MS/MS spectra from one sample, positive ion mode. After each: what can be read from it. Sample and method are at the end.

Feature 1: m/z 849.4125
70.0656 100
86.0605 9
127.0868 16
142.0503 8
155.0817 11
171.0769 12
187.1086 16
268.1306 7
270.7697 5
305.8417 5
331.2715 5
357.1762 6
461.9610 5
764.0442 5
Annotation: Low-mass fragments fit 171.0769 C7H11N2O3+, 155.0817 C7H11N2O2+, 142.0503 C6H8NO3+, 127.0868 C6H11N2O+, 86.0605 C4H8NO+, 70.0656 C4H8N+. Retention time: 2.6 min.

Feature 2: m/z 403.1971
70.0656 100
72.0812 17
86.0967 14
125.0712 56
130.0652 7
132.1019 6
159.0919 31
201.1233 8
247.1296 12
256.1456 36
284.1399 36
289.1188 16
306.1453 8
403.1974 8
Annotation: [M+H]+ of C20H26N4O5; probably CC(O)C(NC(=O)C(Cc1c[nH]c2ccccc12)NC(=O)C1CCCN1)C(=O)O or a near isomer. Retention time: 2.6 min.
Structure candidates for C20H26N4O5 [M+H]+, most likely first: CC(O)C(NC(=O)C(Cc1c[nH]c2ccccc12)NC(=O)C1CCCN1)C(=O)O (0.76); something else (0.24)
Peak formulas, by exact mass: 70.0656 C4H8N+; 72.0812 C4H10N+; 86.0967 C5H12N+; 125.0712 C6H9N2O+; 130.0652 C9H8N+; 132.1019 C6H14NO2+; 159.0919 C10H11N2+; 201.1233 C9H17N2O3+; 247.1296 C10H19N2O5+; 256.1456 C15H18N3O+; 284.1399 C16H18N3O2+; 289.1188 C15H17N2O4+; 306.1453 C15H20N3O4+; 403.1974 precursor

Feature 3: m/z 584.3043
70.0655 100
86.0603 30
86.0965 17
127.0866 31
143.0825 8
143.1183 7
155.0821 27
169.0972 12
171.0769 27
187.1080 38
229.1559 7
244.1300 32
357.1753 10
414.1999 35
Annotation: C25H42N7O9+; most likely C25H41N7O9 as [M+H]+. No structure assigned. Retention time: 2.7 min.
Peak formulas, by exact mass: 70.0655 C4H8N+; 86.0603 C4H8NO+; 86.0965 C5H12N+; 127.0866 C6H11N2O+; 143.0825 C6H11N2O2+; 143.1183 C7H15N2O+; 155.0821 C7H11N2O2+; 169.0972 C8H13N2O2+; 171.0769 C7H11N2O3+; 187.1080 C8H15N2O3+; 229.1559 C11H21N2O3+; 414.1999 C17H28N5O7+

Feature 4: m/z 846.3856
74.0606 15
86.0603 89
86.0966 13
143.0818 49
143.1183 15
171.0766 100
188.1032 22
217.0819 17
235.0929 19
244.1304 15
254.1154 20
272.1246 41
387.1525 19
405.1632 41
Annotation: Best ion formula, uncertain: C34H56N9O16+. Retention time: 2.8 min.
Peak formulas, by exact mass: 74.0606 C3H8NO+; 86.0603 C4H8NO+; 86.0966 C5H12N+; 143.0818 C6H11N2O2+; 143.1183 C7H15N2O+; 171.0766 C7H11N2O3+; 188.1032 C7H14N3O3+; 217.0819 C8H13N2O5+; 235.0929 C8H15N2O6+; 254.1154 C12H12N7+; 272.1246 C11H18N3O5+

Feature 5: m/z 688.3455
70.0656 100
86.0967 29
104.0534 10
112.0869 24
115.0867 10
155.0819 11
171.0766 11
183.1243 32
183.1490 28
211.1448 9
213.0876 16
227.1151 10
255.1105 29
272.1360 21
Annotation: Low-mass fragments fit 171.0766 C7H11N2O3+, 155.0819 C7H11N2O2+, 115.0867 C5H11N2O+, 112.0869 C5H10N3+, 86.0967 C5H12N+, 70.0656 C4H8N+. Retention time: 2.8 min.

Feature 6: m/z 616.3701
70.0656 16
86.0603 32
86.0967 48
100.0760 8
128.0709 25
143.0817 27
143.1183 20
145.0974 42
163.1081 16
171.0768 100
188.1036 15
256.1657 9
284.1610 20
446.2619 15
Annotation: Low-mass fragments fit 171.0768 C7H11N2O3+, 163.1081 C6H15N2O3+, 145.0974 C6H13N2O2+, 143.1183 C7H15N2O+, 143.0817 C6H11N2O2+, 128.0709 C6H10NO2+, 100.0760 C5H10NO+, 86.0967 C5H12N+, 86.0603 C4H8NO+, 70.0656 C4H8N+. Retention time: 3.0 min.

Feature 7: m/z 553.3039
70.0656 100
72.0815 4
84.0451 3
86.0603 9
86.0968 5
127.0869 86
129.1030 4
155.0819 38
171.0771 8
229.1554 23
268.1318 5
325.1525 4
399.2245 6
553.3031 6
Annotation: Formula candidates: C30H41N4O6+, score 0.14. Low-mass fragments fit 171.0771 C7H11N2O3+, 155.0819 C7H11N2O2+, 127.0869 C6H11N2O+, 86.0603 C4H8NO+, 70.0656 C4H8N+. Retention time: 3.0 min.

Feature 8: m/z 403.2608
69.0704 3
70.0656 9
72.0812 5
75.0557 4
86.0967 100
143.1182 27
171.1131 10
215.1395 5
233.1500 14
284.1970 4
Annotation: Formula candidates: C23H35N2O4+, score 0.68. Top candidate: [M+H]+ of C23H34N2O4. Assuming C23H35N2O4+: main product ions: 233.1500 C10H21N2O4+, 215.1395 C10H19N2O3+, 171.1131 C8H15N2O2+, 143.1182 C7H15N2O+, 86.0967 C5H12N+, 72.0812 C4H10N+, 70.0656 C4H8N+. Retention time: 3.1 min.

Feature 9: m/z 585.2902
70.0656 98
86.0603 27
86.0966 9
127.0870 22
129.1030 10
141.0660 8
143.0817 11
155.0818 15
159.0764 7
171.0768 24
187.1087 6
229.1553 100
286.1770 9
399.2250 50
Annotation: Best ion formula, uncertain: C25H41N6O10+. Retention time: 3.1 min.
Peak formulas, by exact mass: 70.0656 C4H8N+; 86.0603 C4H8NO+; 86.0966 C5H12N+; 127.0870 C6H11N2O+; 129.1030 C6H13N2O+; 141.0660 C6H9N2O2+; 143.0817 C6H11N2O2+; 155.0818 C7H11N2O2+; 159.0764 C6H11N2O3+; 171.0768 C7H11N2O3+; 187.1087 C8H15N2O3+; 229.1553 C11H21N2O3+; 286.1770 C13H24N3O4+

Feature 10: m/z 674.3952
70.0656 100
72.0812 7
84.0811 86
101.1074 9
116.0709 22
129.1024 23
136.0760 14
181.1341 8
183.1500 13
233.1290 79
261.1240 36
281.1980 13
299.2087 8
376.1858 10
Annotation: Low-mass fragments fit 136.0760 C8H10NO+, 129.1024 C6H13N2O+, 116.0709 C5H10NO2+, 101.1074 C5H13N2+, 84.0811 C5H10N+, 72.0812 C4H10N+, 70.0656 C4H8N+. Retention time: 3.1 min.

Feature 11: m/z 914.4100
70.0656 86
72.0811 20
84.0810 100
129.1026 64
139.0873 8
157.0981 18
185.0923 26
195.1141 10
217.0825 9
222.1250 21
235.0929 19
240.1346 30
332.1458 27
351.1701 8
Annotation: C38H60N9O17+; most likely C38H59N9O17 as [M+H]+. No structure assigned. Retention time: 3.2 min.
Structure candidates for C38H59N9O17 [M+H]+, most likely first: CC(C)C(NC(=O)C(CC(=O)O)NC(=O)C(CCC(=O)O)NC(=O)C(CCCCN)NC(=O)C1CCC(=O)N1)C(=O)N1CCCC1C(=O)NC(CO)C(=O)NC(CCC(=O)O)C(=O)O (in silico) (0.12); something else (0.88)
Peak formulas, by exact mass: 70.0656 C4H8N+; 72.0811 C4H10N+; 84.0810 C5H10N+; 129.1026 C6H13N2O+; 139.0873 C7H11N2O+; 157.0981 C7H13N2O2+; 185.0923 C8H13N2O3+; 195.1141 C10H15N2O2+; 217.0825 C8H13N2O5+; 222.1250 C11H16N3O2+; 235.0929 C8H15N2O6+; 240.1346 C11H18N3O3+; 351.1701 C21H23N2O3+

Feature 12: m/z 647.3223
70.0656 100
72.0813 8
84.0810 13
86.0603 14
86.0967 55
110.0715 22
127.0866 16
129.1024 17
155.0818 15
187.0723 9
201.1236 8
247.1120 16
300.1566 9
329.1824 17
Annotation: Low-mass fragments fit 155.0818 C7H11N2O2+, 129.1024 C6H13N2O+, 110.0715 C5H8N3+, 86.0967 C5H12N+, 86.0603 C4H8NO+, 84.0810 C5H10N+, 72.0813 C4H10N+, 70.0656 C4H8N+. Retention time: 3.2 min.

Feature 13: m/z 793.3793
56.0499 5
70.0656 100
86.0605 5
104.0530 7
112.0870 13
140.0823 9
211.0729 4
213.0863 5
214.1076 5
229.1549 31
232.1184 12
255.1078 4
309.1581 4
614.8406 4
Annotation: Best ion formula, uncertain: C32H57N8O13S+. Retention time: 3.3 min.
Peak formulas, by exact mass: 56.0499 C3H6N+; 70.0656 C4H8N+; 86.0605 C4H8NO+; 104.0530 C4H10NS+; 112.0870 C5H10N3+; 140.0823 C6H10N3O+; 229.1549 C11H21N2O3+; 232.1184 C10H18NO5+; 255.1078 C9H19O8+; 309.1581 C15H17N8+

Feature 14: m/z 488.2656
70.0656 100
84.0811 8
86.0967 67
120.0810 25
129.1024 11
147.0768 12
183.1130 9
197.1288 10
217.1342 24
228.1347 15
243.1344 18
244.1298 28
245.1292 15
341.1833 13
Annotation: Low-mass fragments fit 147.0768 C5H11N2O3+, 129.1024 C6H13N2O+, 120.0810 C8H10N+, 86.0967 C5H12N+, 84.0811 C5H10N+, 70.0656 C4H8N+. Retention time: 3.3 min.

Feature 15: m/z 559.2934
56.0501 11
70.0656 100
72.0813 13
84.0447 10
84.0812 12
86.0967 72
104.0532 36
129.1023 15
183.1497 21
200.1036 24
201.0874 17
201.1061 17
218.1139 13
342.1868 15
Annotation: Tentatively CCC(C)C(NC(=O)C1CCCN1C(=O)C(N)CCSC)C(=O)NC(CCC(N)=O)C(=O)NC(C)C(=O)O or a related isomer (C24H42N6O7S, [M+H]+). Retention time: 3.7 min.
Structure candidates for C24H42N6O7S [M+H]+, most likely first: CCC(C)C(NC(=O)C1CCCN1C(=O)C(N)CCSC)C(=O)NC(CCC(N)=O)C(=O)NC(C)C(=O)O (0.28); something else (0.72)
Peak formulas, by exact mass: 56.0501 C3H6N+; 70.0656 C4H8N+; 72.0813 C4H10N+; 84.0447 C4H6NO+; 84.0812 C5H10N+; 86.0967 C5H12N+; 104.0532 C4H10NS+; 129.1023 C6H13N2O+; 183.1497 C10H19N2O+; 200.1036 C8H14N3O3+; 201.0874 C8H13N2O4+; 201.1061 C9H17N2OS+; 218.1139 C8H16N3O4+

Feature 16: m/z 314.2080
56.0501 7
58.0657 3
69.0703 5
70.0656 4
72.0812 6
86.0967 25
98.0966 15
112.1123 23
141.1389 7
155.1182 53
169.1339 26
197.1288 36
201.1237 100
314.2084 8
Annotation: C15H28N3O4+; most likely C15H27N3O4 as [M+H]+. No structure assigned. Retention time: 3.8 min.
Peak formulas, by exact mass: 56.0501 C3H6N+; 69.0703 C5H9+; 70.0656 C4H8N+; 72.0812 C4H10N+; 86.0967 C5H12N+; 98.0966 C6H12N+; 112.1123 C7H14N+; 141.1389 C8H17N2+; 155.1182 C8H15N2O+; 169.1339 C9H17N2O+; 197.1288 C10H17N2O2+; 201.1237 C9H17N2O3+; 314.2084 precursor

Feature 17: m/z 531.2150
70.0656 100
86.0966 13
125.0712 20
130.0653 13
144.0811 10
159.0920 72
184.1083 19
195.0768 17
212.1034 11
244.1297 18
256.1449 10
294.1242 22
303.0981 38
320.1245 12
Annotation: Low-mass fragments fit 159.0920 C10H11N2+, 144.0811 C10H10N+, 130.0653 C9H8N+, 125.0712 C6H9N2O+, 86.0966 C5H12N+, 70.0656 C4H8N+. Retention time: 3.8 min.

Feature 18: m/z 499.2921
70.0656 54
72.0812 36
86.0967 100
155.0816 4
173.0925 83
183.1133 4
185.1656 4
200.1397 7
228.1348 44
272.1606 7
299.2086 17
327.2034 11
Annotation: Formula candidates: C27H39N4O5+, score 0.10. Low-mass fragments fit 173.0925 C7H13N2O3+, 86.0967 C5H12N+, 72.0812 C4H10N+, 70.0656 C4H8N+. Retention time: 3.8 min.

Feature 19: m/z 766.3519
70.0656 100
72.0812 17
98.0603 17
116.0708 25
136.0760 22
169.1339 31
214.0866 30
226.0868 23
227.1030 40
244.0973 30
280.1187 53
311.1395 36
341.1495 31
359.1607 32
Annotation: C35H52N5O14+; most likely C35H51N5O14 as [M+H]+. No structure assigned. Retention time: 3.8 min.
Structure candidates for C35H51N5O14 [M+H]+, most likely first: CC(C)C(NC(=O)C1CCCN1C(=O)C(Cc1ccc(O)cc1)NCC(=O)C(O)C(O)C(O)CO)C(=O)NC(CCC(=O)O)C(=O)N1CCCC1C(=O)O (in silico) (0.19); something else (0.81)
Peak formulas, by exact mass: 70.0656 C4H8N+; 72.0812 C4H10N+; 98.0603 C5H8NO+; 116.0708 C5H10NO2+; 136.0760 C8H10NO+; 169.1339 C9H17N2O+; 214.0866 C13H12NO2+; 226.0868 C14H12NO2+; 227.1030 C10H15N2O4+; 244.0973 C14H14NO3+; 311.1395 C18H19N2O3+; 341.1495 C19H21N2O4+; 359.1607 C19H23N2O5+

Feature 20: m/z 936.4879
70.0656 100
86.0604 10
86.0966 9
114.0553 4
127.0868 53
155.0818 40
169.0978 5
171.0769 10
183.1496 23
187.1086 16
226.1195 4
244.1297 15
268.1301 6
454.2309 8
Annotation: Low-mass fragments fit 171.0769 C7H11N2O3+, 169.0978 C8H13N2O2+, 155.0818 C7H11N2O2+, 127.0868 C6H11N2O+, 86.0966 C5H12N+, 86.0604 C4H8NO+, 70.0656 C4H8N+. Retention time: 3.9 min.

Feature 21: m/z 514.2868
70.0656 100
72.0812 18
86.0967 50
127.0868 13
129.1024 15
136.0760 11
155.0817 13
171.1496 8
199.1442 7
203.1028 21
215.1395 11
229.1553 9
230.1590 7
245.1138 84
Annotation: Best ion formula, uncertain: C23H40N5O8+. A better scan would help confirm this. Retention time: 3.9 min.
Peak formulas, by exact mass: 70.0656 C4H8N+; 72.0812 C4H10N+; 86.0967 C5H12N+; 127.0868 C6H11N2O+; 129.1024 C6H13N2O+; 136.0760 C8H10NO+; 155.0817 C7H11N2O2+; 171.1496 C9H19N2O+; 199.1442 C10H19N2O2+; 203.1028 C8H15N2O4+; 215.1395 C10H19N2O3+; 229.1553 C11H21N2O3+; 245.1138 C10H17N2O5+

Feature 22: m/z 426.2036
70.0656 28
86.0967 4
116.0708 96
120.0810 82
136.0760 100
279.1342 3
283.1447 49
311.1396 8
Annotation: [M+H]+ of C23H27N3O5; probably Phe-Tyr-Pro, NC(Cc1ccccc1)C(=O)NC(Cc1ccc(O)cc1)C(=O)N1CCCC1C(=O)O or a near isomer. Retention time: 3.9 min.
Structure candidates for C23H27N3O5 [M+H]+, most likely first: Phe-Tyr-Pro, NC(Cc1ccccc1)C(=O)NC(Cc1ccc(O)cc1)C(=O)N1CCCC1C(=O)O (0.76); something else (0.24)
Peak formulas, by exact mass: 70.0656 C4H8N+; 86.0967 C5H12N+; 116.0708 C5H10NO2+; 120.0810 C8H10N+; 136.0760 C8H10NO+; 283.1447 C17H19N2O2+; 311.1396 C18H19N2O3+

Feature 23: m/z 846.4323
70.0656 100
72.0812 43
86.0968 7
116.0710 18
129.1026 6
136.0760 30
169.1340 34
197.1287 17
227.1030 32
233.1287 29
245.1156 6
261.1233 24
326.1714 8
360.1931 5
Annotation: Low-mass fragments fit 169.1340 C9H17N2O+, 136.0760 C8H10NO+, 129.1026 C6H13N2O+, 116.0710 C5H10NO2+, 86.0968 C5H12N+, 72.0812 C4H10N+, 70.0656 C4H8N+. Retention time: 3.9 min.

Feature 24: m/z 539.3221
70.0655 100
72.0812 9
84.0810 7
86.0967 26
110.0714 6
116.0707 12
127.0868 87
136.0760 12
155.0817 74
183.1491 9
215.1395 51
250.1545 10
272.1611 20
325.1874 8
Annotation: Tentatively CCC(C)C(NC(=O)C1CCCN1C(=O)CN)C(=O)NCC(=O)N1CCCC1C(=O)NC(C(=O)O)C(C)C or a related isomer (C25H42N6O7, [M+H]+). Retention time: 4.1 min.
Structure candidates for C25H42N6O7 [M+H]+, most likely first: CCC(C)C(NC(=O)C1CCCN1C(=O)CN)C(=O)NCC(=O)N1CCCC1C(=O)NC(C(=O)O)C(C)C (0.33); CC(C)CC(NC(=O)C1CCCN1C(=O)CN)C(=O)NCC(=O)N1CCCC1C(=O)NC(C(=O)O)C(C)C (in silico) (0.05); something else (0.62)
Peak formulas, by exact mass: 70.0655 C4H8N+; 72.0812 C4H10N+; 84.0810 C5H10N+; 86.0967 C5H12N+; 110.0714 C5H8N3+; 116.0707 C5H10NO2+; 127.0868 C6H11N2O+; 136.0760 C8H10NO+; 155.0817 C7H11N2O2+; 183.1491 C10H19N2O+; 215.1395 C10H19N2O3+; 272.1611 C12H22N3O4+; 325.1874 C15H25N4O4+

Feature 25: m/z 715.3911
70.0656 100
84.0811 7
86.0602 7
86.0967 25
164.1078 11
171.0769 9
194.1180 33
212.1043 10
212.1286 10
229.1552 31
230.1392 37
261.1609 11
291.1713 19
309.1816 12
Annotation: Low-mass fragments fit 171.0769 C7H11N2O3+, 164.1078 C10H14NO+, 86.0967 C5H12N+, 86.0602 C4H8NO+, 84.0811 C5H10N+, 70.0656 C4H8N+. Retention time: 4.4 min.

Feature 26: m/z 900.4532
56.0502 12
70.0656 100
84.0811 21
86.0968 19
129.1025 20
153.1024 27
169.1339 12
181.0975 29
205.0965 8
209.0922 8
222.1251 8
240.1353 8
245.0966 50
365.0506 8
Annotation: Low-mass fragments fit 169.1339 C9H17N2O+, 153.1024 C8H13N2O+, 129.1025 C6H13N2O+, 86.0968 C5H12N+, 84.0811 C5H10N+, 70.0656 C4H8N+, 56.0502 C3H6N+. Retention time: 4.5 min.

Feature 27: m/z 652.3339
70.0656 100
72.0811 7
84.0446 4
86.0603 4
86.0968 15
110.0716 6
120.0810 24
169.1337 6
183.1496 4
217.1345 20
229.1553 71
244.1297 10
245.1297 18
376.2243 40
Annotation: Low-mass fragments fit 120.0810 C8H10N+, 110.0716 C5H8N3+, 86.0968 C5H12N+, 72.0811 C4H10N+, 70.0656 C4H8N+. Retention time: 4.7 min.

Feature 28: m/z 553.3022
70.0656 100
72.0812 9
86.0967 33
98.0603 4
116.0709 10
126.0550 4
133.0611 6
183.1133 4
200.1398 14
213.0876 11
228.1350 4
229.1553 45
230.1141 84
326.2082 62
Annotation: Low-mass fragments fit 116.0709 C5H10NO2+, 86.0967 C5H12N+, 72.0812 C4H10N+, 70.0656 C4H8N+. Retention time: 4.8 min.

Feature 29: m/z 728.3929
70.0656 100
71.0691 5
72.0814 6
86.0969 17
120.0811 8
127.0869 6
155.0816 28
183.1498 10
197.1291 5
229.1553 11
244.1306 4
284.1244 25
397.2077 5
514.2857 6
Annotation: Low-mass fragments fit 155.0816 C7H11N2O2+, 127.0869 C6H11N2O+, 120.0811 C8H10N+, 86.0969 C5H12N+, 72.0814 C4H10N+, 70.0656 C4H8N+. Retention time: 5.1 min.

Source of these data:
Source: Bacteroides thetaiotaomicron
Instrument: Q Exactive
Preparation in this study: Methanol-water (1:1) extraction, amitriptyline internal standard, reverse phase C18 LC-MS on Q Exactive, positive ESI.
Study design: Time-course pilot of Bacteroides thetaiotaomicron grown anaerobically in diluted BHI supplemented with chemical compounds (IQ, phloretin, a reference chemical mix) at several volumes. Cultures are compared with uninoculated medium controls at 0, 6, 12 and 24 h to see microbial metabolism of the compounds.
Sample metadata: strain: VPI-5482; extract: methanol-water (1:1); method: C18 reverse phase, positive ESI, Q Exactive; setting: anaerobic; material: culture supernatant; medium: diluted BHI; dose: 50 uL; treatment: reference chemical mix; time: 24 h
Data set: Bacteroides thetaiotaomicron
